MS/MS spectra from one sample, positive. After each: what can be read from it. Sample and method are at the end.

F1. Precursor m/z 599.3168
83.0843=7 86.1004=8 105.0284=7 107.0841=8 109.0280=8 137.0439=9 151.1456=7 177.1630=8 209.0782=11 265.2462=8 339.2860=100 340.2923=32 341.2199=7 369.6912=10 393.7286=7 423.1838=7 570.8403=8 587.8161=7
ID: Best ion formula, uncertain: C27H52O12P+. This scan alone may not settle the call. Eluted at 6.6 min.

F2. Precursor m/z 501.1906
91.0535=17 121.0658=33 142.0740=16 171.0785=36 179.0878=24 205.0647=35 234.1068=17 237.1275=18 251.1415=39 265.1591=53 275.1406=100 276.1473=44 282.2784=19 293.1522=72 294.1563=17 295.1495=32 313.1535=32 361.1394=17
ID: [M+H]+ of C25H31F3O5S; best candidate, uncertain: Fluticasone propionate, CCC(=O)OC1(C(=O)SCF)C(C)CC2C3CC(F)C4=CC(=O)C=CC4(C)C3(F)C(O)CC21C. Likely class: Steroids and steroid derivatives. Estimated probability 0.64. Eluted at 6.6 min.
Candidates for C25H31F3O5S [M+H]+, with the chance of each: Fluticasone propionate, CCC(=O)OC1(C(=O)SCF)C(C)CC2C3CC(F)C4=CC(=O)C=CC4(C)C3(F)C(O)CC21C: 0.64; something else: 0.36
Peaks: 293.1522 C20H21O2+; 265.1591 C16H22FO2+; 251.1415 C18H19O+; 234.1068 C14H18OS+•; 121.0658 C5H10FO2+; 91.0535 C7H7+

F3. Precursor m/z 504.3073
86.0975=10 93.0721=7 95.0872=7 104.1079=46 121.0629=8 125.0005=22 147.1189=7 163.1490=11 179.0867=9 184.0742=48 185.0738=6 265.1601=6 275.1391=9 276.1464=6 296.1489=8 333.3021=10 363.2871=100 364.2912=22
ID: Composition C25H47NO7P+; not identified further. Likely class: Glycerophospholipids. This scan alone may not settle the call. Estimated probability 0.97. Eluted at 6.7 min.
Peaks: 363.2871 C23H39O3+; 275.1391 C13H24O4P+

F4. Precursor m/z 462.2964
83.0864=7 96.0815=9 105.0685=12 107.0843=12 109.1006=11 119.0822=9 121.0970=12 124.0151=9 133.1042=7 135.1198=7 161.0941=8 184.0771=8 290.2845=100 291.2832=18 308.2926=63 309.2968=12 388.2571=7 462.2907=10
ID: Composition C23H45NO6P+; not identified further. Eluted at 6.7 min.

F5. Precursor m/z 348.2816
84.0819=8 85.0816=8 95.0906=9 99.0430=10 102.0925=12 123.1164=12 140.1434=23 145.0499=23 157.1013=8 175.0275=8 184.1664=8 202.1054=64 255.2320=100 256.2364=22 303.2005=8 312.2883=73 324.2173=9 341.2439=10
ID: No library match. Formula: undetermined. Low-mass fragments fit 140.1434 C9H18N+, 123.1164 C9H15+. Eluted at 6.7 min.

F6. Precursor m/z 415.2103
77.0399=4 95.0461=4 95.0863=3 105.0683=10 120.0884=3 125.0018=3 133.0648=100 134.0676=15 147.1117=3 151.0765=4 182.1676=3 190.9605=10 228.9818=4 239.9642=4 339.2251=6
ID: Best ion formula, uncertain: C24H31O6+. Estimated probability 0.82. Eluted at 6.7 min.
Peaks: 133.0648 C9H9O+

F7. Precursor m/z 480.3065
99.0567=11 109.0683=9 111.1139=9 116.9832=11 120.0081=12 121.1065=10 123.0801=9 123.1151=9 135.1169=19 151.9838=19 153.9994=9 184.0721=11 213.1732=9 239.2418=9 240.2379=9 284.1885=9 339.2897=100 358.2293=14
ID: Best ion formula, uncertain: C23H47NO7P+. Likely class: Glycerophospholipids. Estimated probability 0.83. Eluted at 6.7 min.
Peaks: 339.2897 C21H39O3+; 135.1169 C10H15+; 123.0801 C8H11O+

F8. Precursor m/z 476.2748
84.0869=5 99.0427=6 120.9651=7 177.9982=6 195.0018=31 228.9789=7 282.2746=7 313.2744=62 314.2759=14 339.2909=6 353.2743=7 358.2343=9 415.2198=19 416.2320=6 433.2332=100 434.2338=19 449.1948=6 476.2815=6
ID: Best ion formula, uncertain: C21H44NNaO7P+. Eluted at 6.7 min.

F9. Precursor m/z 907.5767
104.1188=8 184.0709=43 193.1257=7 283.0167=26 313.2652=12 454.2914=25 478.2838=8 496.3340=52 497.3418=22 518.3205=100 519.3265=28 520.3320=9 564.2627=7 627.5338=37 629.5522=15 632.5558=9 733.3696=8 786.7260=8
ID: Best ion formula, uncertain: C42H89N2O14P2+. This scan alone may not settle the call. Estimated probability 0.79. Eluted at 6.8 min.
Peaks: 478.2838 C23H46NO5P2+; 454.2914 C21H45NO7P+

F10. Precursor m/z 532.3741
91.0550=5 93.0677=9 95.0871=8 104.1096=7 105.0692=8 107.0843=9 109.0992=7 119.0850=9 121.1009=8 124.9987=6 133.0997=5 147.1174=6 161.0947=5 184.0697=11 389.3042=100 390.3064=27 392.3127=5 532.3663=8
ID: Best ion formula, uncertain: C28H55NO6P+. This scan alone may not settle the call. Estimated probability 0.79. Eluted at 6.9 min.
Peaks: 389.3042 C25H41O3+; 161.0947 C11H13O+; 147.1174 C11H15+; 124.9987 C2H6O4P+; 121.1009 C9H13+; 119.0850 C9H11+; 107.0843 C8H11+; 105.0692 C8H9+

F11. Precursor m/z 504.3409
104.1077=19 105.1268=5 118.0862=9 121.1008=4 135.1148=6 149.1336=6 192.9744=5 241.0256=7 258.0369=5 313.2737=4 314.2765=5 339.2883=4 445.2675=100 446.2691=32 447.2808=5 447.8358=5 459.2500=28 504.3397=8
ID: Tentatively the lipid LPC O-16:0 (C24H52NO6P, [M+Na]+). Estimated probability 0.58. Eluted at 6.9 min.
Peaks: 504.3397 precursor; 445.2675 C21H43NaO6P+; 339.2883 C21H39O3+; 313.2737 C19H37O3+; 121.1008 C9H13+; 118.0862 C5H12NO2+

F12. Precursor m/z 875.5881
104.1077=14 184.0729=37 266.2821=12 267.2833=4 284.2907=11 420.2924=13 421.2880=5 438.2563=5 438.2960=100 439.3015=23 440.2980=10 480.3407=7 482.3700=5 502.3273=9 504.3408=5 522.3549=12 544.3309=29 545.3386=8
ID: Best ion formula, uncertain: C42H89N2O12P2+. Another ion of the same compound would help confirm this. Estimated probability 0.61. Eluted at 7.0 min.
Peaks: 522.3549 C26H53NO7P+; 438.2960 C21H45NO6P+

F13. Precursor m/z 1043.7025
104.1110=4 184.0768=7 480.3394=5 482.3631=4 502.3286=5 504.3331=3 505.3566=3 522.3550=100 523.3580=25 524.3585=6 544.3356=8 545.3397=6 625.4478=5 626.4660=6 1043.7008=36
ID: Composition C52H105N2O14P2+; not identified further. Much of the strong signal is not assigned to this ion. Eluted at 7.0 min.

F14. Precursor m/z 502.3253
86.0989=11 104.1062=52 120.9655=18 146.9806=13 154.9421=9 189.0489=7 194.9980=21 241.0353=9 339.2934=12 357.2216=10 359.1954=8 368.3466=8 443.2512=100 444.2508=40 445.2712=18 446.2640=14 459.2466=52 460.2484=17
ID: Tentatively the lipid LPC O-16:1 (C24H50NO6P, [M+Na]+). Eluted at 7.0 min.

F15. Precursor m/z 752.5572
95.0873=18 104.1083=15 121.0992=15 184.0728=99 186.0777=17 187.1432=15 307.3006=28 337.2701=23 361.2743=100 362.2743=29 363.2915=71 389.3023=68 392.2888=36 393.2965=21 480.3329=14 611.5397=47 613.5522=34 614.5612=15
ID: Composition C43H79NO7P+; not identified further. Eluted at 7.0 min.

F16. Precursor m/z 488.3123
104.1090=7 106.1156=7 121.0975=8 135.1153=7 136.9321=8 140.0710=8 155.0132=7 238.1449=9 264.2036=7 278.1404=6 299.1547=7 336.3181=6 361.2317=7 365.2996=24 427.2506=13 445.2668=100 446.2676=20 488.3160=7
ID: Best ion formula, uncertain: C25H47NO6P+. This scan alone may not settle the call. Much of the strong signal is not assigned to this ion. Eluted at 7.0 min.

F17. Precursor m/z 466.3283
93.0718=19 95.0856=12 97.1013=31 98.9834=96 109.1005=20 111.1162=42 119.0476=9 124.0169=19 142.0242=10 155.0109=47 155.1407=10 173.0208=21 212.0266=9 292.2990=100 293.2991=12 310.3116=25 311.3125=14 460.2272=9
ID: Ion C23H49NO6P+, likely [M+H]+ of C23H48NO6P; structure open. Likely class: Glycerophospholipids. Estimated probability 0.86. Eluted at 7.0 min.
Peaks: 292.2990 C20H38N+; 173.0208 C3H10O6P+; 155.0109 C3H8O5P+; 111.1162 C8H15+; 109.1005 C8H13+; 98.9834 H4O4P+; 97.1013 C7H13+; 95.0856 C7H11+

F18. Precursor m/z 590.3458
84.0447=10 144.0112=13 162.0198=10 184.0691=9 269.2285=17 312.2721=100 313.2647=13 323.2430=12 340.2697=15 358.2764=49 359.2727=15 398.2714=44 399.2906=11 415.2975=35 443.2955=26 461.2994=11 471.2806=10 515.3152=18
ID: Ion C28H52N3O8S+, likely [M+H]+ of C28H51N3O8S; structure open. This scan alone may not settle the call. Estimated probability 0.84. Eluted at 7.0 min.
Peaks: 515.3152 C26H47N2O6S+; 471.2806 C24H41NO8+•; 461.2994 C26H41N2O5+; 443.2955 C26H41N3OS+•; 415.2975 C22H43N2O3S+; 399.2906 C23H43O3S+; 398.2714 C22H40NO3S+; 358.2764 C20H40NO2S+; 323.2430 C16H35O6+; 312.2721 C19H38NS+; 269.2285 C17H33S+; 144.0112 C5H6NO2S+; 84.0447 C4H6NO+

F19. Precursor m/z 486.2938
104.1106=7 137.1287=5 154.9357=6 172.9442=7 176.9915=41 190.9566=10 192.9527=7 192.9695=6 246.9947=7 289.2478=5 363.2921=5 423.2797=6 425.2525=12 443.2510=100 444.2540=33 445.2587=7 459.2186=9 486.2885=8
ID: Best ion formula, uncertain: C23H46NNaO6P+. Likely class: Glycerophospholipids. Estimated probability 0.87. Eluted at 7.1 min.
Peaks: 486.2885 precursor; 443.2510 C21H41NaO6P+; 176.9915 C3H7NaO5P+

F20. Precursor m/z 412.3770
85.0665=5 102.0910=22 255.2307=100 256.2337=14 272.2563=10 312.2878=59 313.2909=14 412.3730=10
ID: Ion C25H50NO3+, likely [M+H]+ of C25H49NO3; structure open. Likely class: Fatty Acyls. Estimated probability 0.89. Eluted at 7.1 min.
Candidates for C25H49NO3 [M+H]+, with the chance of each: CCCCCCCCCCCCCC(=O)OCCN1C(C)(C)CC(O)CC1(C)C (in silico): 0.18; something else: 0.82
Peaks: 412.3730 precursor; 312.2878 C19H38NO2+; 255.2307 C16H31O2+; 102.0910 C5H12NO+

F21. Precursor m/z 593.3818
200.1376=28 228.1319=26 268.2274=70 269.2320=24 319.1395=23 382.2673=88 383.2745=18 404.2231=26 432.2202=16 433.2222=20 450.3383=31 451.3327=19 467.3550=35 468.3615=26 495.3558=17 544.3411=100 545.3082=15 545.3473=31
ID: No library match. Formula: undetermined. Eluted at 7.1 min.

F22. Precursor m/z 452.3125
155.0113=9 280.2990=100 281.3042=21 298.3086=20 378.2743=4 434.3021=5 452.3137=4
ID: Tentatively the lipid LPE O-17:1 (C22H46NO6P, [M+H]+). Estimated probability 0.63. Eluted at 7.2 min.
Peaks: 452.3137 precursor; 434.3021 C22H45NO5P+; 298.3086 C19H40NO+; 280.2990 C19H38N+

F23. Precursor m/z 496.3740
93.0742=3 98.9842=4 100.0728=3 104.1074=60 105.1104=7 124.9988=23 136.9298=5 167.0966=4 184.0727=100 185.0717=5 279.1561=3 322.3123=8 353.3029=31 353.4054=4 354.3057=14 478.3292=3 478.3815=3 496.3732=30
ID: Tentatively the lipid LPC O-17:0 (C25H54NO6P, [M+H]+). Estimated probability 0.65. Eluted at 7.2 min.
Peaks: 496.3732 precursor; 353.3029 C22H41O3+; 124.9988 C2H6O4P+; 104.1074 C5H14NO+; 98.9842 H4O4P+

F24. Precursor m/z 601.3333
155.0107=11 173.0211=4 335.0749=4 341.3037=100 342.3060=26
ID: Tentatively the lipid LPI 18:0 (C27H53O12P, [M+H]+). Estimated probability 0.68. Eluted at 7.2 min.
Peaks: 341.3037 C21H41O3+; 155.0107 C3H8O5P+

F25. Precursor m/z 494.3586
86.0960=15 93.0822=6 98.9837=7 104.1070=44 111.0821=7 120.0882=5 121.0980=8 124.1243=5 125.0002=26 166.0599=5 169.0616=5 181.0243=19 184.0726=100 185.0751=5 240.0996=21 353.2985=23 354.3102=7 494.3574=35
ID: Ion C25H53NO6P+, likely [M+H]+ of C25H52NO6P; structure open. Likely class: Glycerophospholipids. Estimated probability 0.93. Eluted at 7.2 min.
Peaks: 494.3574 precursor; 240.0996 C8H19NO5P+; 169.0616 C5H14O4P+; 125.0002 C2H6O4P+; 104.1070 C5H14NO+; 98.9837 H4O4P+; 86.0960 C5H12N+

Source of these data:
Organism: Homo sapiens
Instrument: maXis
Study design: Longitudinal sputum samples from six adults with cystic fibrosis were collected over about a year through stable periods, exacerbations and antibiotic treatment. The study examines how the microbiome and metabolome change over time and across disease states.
Extract: ethyl acetate and methanol
Clinical group: cystic fibrosis
Method: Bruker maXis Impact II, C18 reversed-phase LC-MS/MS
Material: sputum
Title: Longitudinal CF Sputum Samples
MassIVE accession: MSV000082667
